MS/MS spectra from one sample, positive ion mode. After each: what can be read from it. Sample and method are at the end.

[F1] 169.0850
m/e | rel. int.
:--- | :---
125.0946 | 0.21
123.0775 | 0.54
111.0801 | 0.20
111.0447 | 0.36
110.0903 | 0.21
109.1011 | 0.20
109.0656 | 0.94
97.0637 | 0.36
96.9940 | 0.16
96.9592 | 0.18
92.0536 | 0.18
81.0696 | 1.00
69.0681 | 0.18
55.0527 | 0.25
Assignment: Ion C9H13O3+, likely [M+H]+ of C9H12O3; structure open. RT 637 s.
Annotated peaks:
- 81.0696: C6H9+ (loss of C3H4O3)
- 97.0637: C6H9O+ (loss of C3H4O2)
- 109.0656: C7H9O+ (loss of C2H4O2)
- 111.0447: C6H7O2+ (loss of C3H6O)
- 111.0801: C7H11O+ (loss of C2H2O2)

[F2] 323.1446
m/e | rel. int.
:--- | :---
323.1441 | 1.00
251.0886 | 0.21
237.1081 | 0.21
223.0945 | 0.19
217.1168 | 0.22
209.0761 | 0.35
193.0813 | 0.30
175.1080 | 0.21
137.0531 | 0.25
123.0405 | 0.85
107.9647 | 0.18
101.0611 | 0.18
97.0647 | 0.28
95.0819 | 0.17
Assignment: Unassigned. RT 644 s.

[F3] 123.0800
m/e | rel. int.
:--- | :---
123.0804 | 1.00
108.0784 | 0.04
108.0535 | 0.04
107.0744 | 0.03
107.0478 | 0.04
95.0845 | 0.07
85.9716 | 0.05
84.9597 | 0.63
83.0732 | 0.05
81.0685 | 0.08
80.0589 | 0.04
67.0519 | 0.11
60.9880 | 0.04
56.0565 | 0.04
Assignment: Ion C8H11O+, likely [M+H]+ of C8H10O; structure open. RT 642 s.

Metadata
Study organism: Homo sapiens
MS platform: 6545 Q-TOF LC/MS
Project: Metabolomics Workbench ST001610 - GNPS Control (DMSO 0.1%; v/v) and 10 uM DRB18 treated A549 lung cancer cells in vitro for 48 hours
